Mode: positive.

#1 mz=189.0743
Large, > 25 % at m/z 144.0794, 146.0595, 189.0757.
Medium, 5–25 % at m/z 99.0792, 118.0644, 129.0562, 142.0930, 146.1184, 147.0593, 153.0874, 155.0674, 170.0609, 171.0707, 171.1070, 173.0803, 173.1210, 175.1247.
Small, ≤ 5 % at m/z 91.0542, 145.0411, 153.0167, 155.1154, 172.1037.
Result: Tentative composition C11H10NO2+. What was isolated is the M+1 isotope of that ion. tR 1.2 min.

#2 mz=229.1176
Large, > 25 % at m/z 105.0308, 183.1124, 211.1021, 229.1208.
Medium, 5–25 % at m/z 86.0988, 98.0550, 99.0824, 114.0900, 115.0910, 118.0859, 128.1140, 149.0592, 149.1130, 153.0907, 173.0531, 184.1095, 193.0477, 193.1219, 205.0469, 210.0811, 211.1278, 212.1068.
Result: Precursor loses CH2O2 to 183.1124. Fragments with one fitting formula: 118.0859 C5H12NO2+. tR 1.2 min.

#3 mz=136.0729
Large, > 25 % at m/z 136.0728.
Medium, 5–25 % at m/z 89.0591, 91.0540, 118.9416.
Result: Tentative composition C6H11NNaO+. This ion alone may not settle the call. tR 1.3 min.

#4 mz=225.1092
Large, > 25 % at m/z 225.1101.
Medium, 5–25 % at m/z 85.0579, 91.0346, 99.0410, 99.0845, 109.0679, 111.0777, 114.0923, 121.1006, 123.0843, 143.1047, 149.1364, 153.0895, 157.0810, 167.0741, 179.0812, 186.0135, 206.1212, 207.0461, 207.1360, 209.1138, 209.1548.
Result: Tentative composition C10H18NaO4+. This scan alone may not settle the call. tR 1.3 min.

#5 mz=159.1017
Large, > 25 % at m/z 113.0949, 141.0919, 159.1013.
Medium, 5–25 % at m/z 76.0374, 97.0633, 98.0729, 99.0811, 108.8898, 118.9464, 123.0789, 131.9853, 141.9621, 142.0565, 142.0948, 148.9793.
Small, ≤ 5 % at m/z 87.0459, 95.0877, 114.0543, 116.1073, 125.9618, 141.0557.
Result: Likely formula C8H14O3 ([M+H]+, ion C8H15O3+). This scan alone may not settle the call. tR 1.5 min.
Peaks: 99.0811 C6H11O+ (loss of C2H4O2); 113.0949 C7H13O+ (loss of CH2O2); 141.0919 C8H13O2+ (loss of H2O); 159.1013 C8H15O3+ precursor

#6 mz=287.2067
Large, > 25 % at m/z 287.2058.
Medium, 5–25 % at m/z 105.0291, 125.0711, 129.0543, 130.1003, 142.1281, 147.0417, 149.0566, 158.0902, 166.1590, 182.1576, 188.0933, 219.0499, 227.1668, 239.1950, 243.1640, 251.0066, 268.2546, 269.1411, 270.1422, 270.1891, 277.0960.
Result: Unassigned. tR 1.6 min.

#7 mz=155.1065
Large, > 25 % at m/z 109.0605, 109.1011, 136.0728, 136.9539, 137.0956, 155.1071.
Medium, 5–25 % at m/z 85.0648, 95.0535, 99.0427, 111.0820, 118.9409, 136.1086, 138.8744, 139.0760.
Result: Likely formula C9H14O2 ([M+H]+, ion C9H15O2+). tR 1.6 min.

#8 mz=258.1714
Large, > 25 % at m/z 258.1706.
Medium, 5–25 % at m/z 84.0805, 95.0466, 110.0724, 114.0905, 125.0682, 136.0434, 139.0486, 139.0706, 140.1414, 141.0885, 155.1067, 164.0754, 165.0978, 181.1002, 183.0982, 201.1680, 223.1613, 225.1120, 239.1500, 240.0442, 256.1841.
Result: Tentative composition C13H24NO4+. This spectrum alone may not be enough to confirm it. tR 1.6 min.

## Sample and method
Source given for the study: Homo sapiens
Instrument: maXis
Preparation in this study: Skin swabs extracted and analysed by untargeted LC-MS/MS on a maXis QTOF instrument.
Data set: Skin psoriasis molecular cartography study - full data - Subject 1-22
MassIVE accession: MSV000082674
